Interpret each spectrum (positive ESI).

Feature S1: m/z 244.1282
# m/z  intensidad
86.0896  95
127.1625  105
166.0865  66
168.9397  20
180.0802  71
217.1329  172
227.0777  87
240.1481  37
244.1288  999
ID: Ion formula probably C10H18N3O4+. A better scan would help confirm this. Retention 155 s.

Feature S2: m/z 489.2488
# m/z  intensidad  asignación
116.0721  49  C5H10NO2+
120.0815  43  C8H10N+
136.0775  32
173.0896  47
183.1450  64
213.1264  43  C15H17O+
217.1268  49  C8H17N4O3+
228.1285  32
229.1536  999  C11H21N2O3+
230.1575  112
235.1424  56
245.1267  959
246.1317  152
261.1312  47  C13H17N4O2+
263.1387  119  C14H19N2O3+
428.2549  32
ID: Ion formula probably C28H33N4O4+. Retention 171 s.

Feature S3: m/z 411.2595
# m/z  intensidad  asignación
153.1029  121  C8H13N2O+
167.0772  157
169.1351  278  C9H17N2O+
174.0596  85
185.1604  122
195.1137  407  C10H15N2O2+
197.1166  223  C11H17O3+
203.1080  84  C13H15O2+
211.1519  161
213.1194  191  C5H17N4O5+
215.1360  693
216.1380  117
227.1141  105  C9H15N4O3+
227.1806  86  C17H23+
229.1557  244
244.1244  107
251.1457  101
292.1718  100
298.1752  163  C14H24N3O4+
310.2123  130  C16H28N3O3+
311.2115  144
411.2576  999  precursor
ID: Likely formula C20H34N4O5 ([M+H]+, ion C20H35N4O5+). A better scan would help confirm this. Retention 154 s.

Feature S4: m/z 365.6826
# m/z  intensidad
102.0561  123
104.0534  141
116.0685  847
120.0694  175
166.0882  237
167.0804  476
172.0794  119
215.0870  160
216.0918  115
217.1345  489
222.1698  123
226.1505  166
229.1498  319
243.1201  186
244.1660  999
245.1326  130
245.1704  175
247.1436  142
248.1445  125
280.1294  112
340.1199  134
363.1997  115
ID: Small ions: 116.0685 C5H10NO2+, 102.0561 C4H8NO2+. Retention 177 s.

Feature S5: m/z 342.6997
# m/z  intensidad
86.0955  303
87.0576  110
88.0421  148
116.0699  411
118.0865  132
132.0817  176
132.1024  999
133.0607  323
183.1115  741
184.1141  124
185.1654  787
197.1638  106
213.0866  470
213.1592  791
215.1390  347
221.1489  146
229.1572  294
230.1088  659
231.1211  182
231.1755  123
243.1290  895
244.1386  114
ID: Small ions: 118.0865 C5H12NO2+, 116.0699 C5H10NO2+, 86.0955 C5H12N+. Often a marker: 86.0955 (leucine or isoleucine immonium); isomers are possible. Retention 168 s.

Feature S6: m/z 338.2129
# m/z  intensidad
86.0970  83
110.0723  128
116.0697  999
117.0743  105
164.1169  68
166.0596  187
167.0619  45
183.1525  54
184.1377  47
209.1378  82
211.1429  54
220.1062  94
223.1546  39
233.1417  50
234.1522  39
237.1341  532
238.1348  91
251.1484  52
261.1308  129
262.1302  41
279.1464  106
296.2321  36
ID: Small ions: 116.0697 C5H10NO2+, 86.0970 C5H12N+. Retention 181 s.

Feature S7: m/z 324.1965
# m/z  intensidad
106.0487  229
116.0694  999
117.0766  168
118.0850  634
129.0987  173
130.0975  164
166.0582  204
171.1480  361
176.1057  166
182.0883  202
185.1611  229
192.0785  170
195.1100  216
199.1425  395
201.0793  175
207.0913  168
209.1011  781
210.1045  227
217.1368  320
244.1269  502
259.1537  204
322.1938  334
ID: Small ions: 118.0850 C5H12NO2+, 116.0694 C5H10NO2+, 106.0487 C3H8NO3+. Retention 170 s.

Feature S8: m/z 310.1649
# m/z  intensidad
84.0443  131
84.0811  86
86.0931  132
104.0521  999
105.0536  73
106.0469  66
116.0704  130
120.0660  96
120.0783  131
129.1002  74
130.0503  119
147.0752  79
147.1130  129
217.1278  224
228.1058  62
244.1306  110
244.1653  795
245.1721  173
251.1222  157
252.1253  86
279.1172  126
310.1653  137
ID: Small ions: 116.0704 C5H10NO2+, 84.0811 C5H10N+. Retention 146 s.

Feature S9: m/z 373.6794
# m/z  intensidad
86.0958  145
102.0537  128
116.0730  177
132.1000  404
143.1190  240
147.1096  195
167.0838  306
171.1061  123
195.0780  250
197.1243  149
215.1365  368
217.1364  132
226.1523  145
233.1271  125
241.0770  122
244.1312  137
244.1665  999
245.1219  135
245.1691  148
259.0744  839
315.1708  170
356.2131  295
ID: Small ions: 102.0537 C4H8NO2+, 86.0958 C5H12N+. Retention 147 s.

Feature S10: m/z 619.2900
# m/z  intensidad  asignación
195.1129  66  C10H15N2O2+
229.1525  166  C11H21N2O3+
230.1122  35
230.1556  36
243.1356  41
244.1279  410  C10H18N3O4+
245.1255  88
251.1185  70
254.9207  31
279.1139  57
286.1728  33
341.1801  999
342.1840  166
345.1768  42
376.1677  37
491.2934  37
514.2932  34
562.2866  37
563.2987  36
616.2953  41
617.3429  61
619.2920  327  precursor
ID: Likely formula C29H42N6O7S ([M+H]+, ion C29H43N6O7S+). Class: Polypeptides. Retention 160 s.
Ranked candidates for C29H42N6O7S [M+H]+: 0.16 CSCCC(N)C(=O)NC(Cc1ccccc1)C(=O)N1CCCC1C(=O)N1CCCC1C(=O)NC(CCC(N)=O)C(=O)O (in silico); 0.04 CSCCC(NC(=O)C(N)Cc1ccccc1)C(=O)N1CCCC1C(=O)N1CCCC1C(=O)NC(CCC(N)=O)C(=O)O (in silico); 0.80 other

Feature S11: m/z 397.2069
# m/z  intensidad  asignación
116.0693  110  C5H10NO2+
143.1181  66  C7H15N2O+
155.0841  47  C12H11+
157.1345  66  C8H17N2O+
183.1499  186  C10H19N2O+
185.1261  198  C9H17N2O2+
201.1250  96
211.1426  62  C11H19N2O2+
215.1369  183  C10H19N2O3+
229.1544  999  C11H21N2O3+
230.1572  72
239.1721  59  C8H23N4O4+
244.1273  59  C10H18N3O4+
266.1127  388  C12H16N3O4+
267.1123  70  C16H15N2O2+
284.1939  346  C14H26N3O3+
302.1533  52
351.2022  837  C17H27N4O4+
352.2059  146
379.1955  262  C18H27N4O5+
395.1956  42
397.2077  578  precursor
ID: Likely formula C18H28N4O6 ([M+H]+, ion C18H29N4O6+). Retention 151 s.
Ranked candidates for C18H28N4O6 [M+H]+: 0.06 CCC(C)C(NC(=O)C1CCCN1C(=O)CNC(=O)C1CCC(=O)N1)C(=O)O (in silico); 0.04 CC(C)CC(NC(=O)C1CCCN1C(=O)CNC(=O)C1CCC(=O)N1)C(=O)O (in silico); 0.90 other

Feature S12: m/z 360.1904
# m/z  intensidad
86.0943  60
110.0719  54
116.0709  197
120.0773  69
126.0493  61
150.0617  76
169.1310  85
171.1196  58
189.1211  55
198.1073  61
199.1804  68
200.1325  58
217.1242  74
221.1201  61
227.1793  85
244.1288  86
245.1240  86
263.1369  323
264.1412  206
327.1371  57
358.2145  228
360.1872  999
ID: Small ions: 116.0709 C5H10NO2+. Retention 181 s.

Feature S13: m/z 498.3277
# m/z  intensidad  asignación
86.0954  57  C5H12N+
116.0677  152
121.0865  62  C5H13O3+
171.1118  55  C8H15N2O2+
203.0971  86
211.1431  126  C11H19N2O2+
215.1373  999
216.1390  80
228.1256  62  C12H14N5+
229.1555  206  C11H21N2O3+
239.1402  63
245.1252  71  C9H17N4O4+
266.1106  104
326.2065  85
328.2197  159
351.2031  104
379.2015  86
381.2335  60  C20H33N2O5+
439.2949  73  C22H39N4O5+
496.2807  121
496.3082  109
498.3233  411  precursor
ID: Likely formula C24H43N5O6 ([M+H]+, ion C24H44N5O6+). A better scan would help confirm this. Retention 175 s.

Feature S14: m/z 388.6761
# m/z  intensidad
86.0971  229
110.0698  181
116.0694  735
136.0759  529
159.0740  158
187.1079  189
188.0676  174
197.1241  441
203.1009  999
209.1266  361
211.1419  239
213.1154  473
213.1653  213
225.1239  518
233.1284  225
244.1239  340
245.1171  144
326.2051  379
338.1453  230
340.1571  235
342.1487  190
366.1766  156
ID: Small ions: 116.0694 C5H10NO2+, 86.0971 C5H12N+. Often a marker: 86.0971 (leucine or isoleucine immonium); isomers are possible. Retention 168 s.

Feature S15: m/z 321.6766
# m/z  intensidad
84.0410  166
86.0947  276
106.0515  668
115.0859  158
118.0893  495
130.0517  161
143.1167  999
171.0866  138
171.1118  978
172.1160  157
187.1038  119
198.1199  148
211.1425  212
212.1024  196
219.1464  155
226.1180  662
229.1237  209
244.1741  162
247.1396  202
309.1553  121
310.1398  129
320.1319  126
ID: Small ions: 115.0859 C5H11N2O+, 86.0947 C5H12N+. Often a marker: 86.0947 (leucine or isoleucine immonium); isomers are possible. Retention 153 s.

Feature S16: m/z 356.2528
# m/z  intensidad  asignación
98.0958  25
116.0717  32  C5H10NO2+
147.0746  28  C5H11N2O3+
154.1581  212  C10H20N+
155.1667  26
197.1649  104  C11H21N2O+
198.1647  24
211.1796  214  C12H23N2O+
212.1830  22
239.1746  180  C13H23N2O2+
240.1780  31
243.1700  639  C12H23N2O3+
244.1721  108
245.1800  19
356.2523  999  precursor
ID: Likely formula C18H33N3O4 ([M+H]+, ion C18H34N3O4+). A better scan would help confirm this. Retention 194 s.

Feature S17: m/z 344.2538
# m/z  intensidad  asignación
86.0964  103  C5H12N+
132.1037  44
183.1488  74  C10H19N2O+
185.1647  488  C10H21N2O+
186.1719  33
199.1795  116  C11H23N2O+
211.1437  60  C11H19N2O2+
213.1590  999  C11H21N2O2+
214.1614  104
227.1773  221  C12H23N2O2+
229.1535  325  C11H21N2O3+
230.1536  46  C15H20NO+
231.1682  139  C11H23N2O3+
342.1883  45
342.2376  219
344.2560  249  precursor
ID: Tentatively Ile-Val-Leu, CCC(C)C(N)C(=O)NC(C(=O)NC(CC(C)C)C(=O)O)C(C)C or a related isomer (C17H33N3O4, [M+H]+). Retention 160 s.

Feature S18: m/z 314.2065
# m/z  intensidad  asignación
86.0955  113  C5H12N+
102.0540  36
112.1117  89  C7H14N+
132.1020  72  C6H14NO2+
141.1390  32
155.1169  104  C8H15N2O+
157.1313  80
169.1319  133  C9H17N2O+
185.1270  197  C9H17N2O2+
186.1214  49  C8H16N3O2+
197.1271  514  C10H17N2O2+
198.1291  51
201.1226  946  C9H17N2O3+
202.1251  78
284.1225  147
296.1953  30
314.2056  999  precursor
ID: Composition C15H28N3O4+; not identified further. A better scan would help confirm this. Retention 150 s.

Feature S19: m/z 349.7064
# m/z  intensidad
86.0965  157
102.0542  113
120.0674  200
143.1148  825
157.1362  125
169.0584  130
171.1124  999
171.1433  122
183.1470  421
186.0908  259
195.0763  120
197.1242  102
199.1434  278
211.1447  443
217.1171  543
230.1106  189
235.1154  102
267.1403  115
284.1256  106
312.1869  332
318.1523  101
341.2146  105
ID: Small ions: 102.0542 C4H8NO2+, 86.0965 C5H12N+. Often a marker: 86.0965 (leucine or isoleucine immonium); isomers are possible. Retention 149 s.

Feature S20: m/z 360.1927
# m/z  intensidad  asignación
86.0963  53  C5H12N+
106.0469  59
116.0723  109  C5H10NO2+
120.0814  49  C8H10N+
132.1024  53  C6H14NO2+
169.0736  79
201.1064  87
215.0707  50  C13H11O3+
217.0859  52  C13H13O3+
217.1339  263  C13H17N2O+
229.0991  110
229.1525  808  C11H21N2O3+
230.1586  84
243.1337  55  C11H19N2O4+
245.1265  465  C14H17N2O2+
246.1362  49
263.1335  83
295.1507  54
323.1659  52
328.1661  48  C18H22N3O3+
342.1945  59
360.1937  999  precursor
ID: Tentatively Pro-Phe-Pro, O=C(NC(Cc1ccccc1)C(=O)N1CCCC1C(=O)O)C1CCCN1 or a related isomer (C19H25N3O4, [M+H]+). A better scan would help confirm this. Retention 147 s.
Ranked candidates for C19H25N3O4 [M+H]+: 0.61 Pro-Phe-Pro, O=C(NC(Cc1ccccc1)C(=O)N1CCCC1C(=O)O)C1CCCN1; 0.06 Phe-Pro-Pro, NC(Cc1ccccc1)C(=O)N1CCCC1C(=O)N1CCCC1C(=O)O; 0.33 other

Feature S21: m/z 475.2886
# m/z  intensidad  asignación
169.1356  51
183.1482  102
197.1251  38
211.1391  44
213.1591  32
217.1349  141  C13H17N2O+
229.1533  999
230.1328  46
230.1579  127
231.1633  64
245.1296  45
247.1432  39
263.1347  31
376.2203  53
473.2755  185
475.2892  391  precursor
ID: Ion formula probably C23H40N4NaO5+. Another ion of the same compound would help confirm this. Retention 189 s.

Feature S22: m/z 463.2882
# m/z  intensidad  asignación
86.0958  565  C5H12N+
116.0736  193
118.0862  999  C5H12NO2+
119.0887  131
129.1029  479  C6H13N2O+
183.1494  188  C10H19N2O+
197.1295  126
215.1381  126
226.1169  572
227.1205  180
228.1715  216
229.1161  110
229.1580  531
230.1554  163  C15H20NO+
231.1704  587
244.1264  155
277.1008  141
325.1881  137
339.1982  268
453.2802  148
461.2647  154
463.2833  120  precursor
ID: Ion formula probably C22H40N4NaO5+. Another ion of the same compound would help confirm this. Retention 181 s.

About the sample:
Species: Staphylococcus epidermidis
Instrument: maXis
Sample metadata: extract: methanol; medium: Tryptic Soy Broth; material: bacterial culture supernatant extract; setting: healthy human skin isolate
Title: Staphylococcus healthy skin isolates
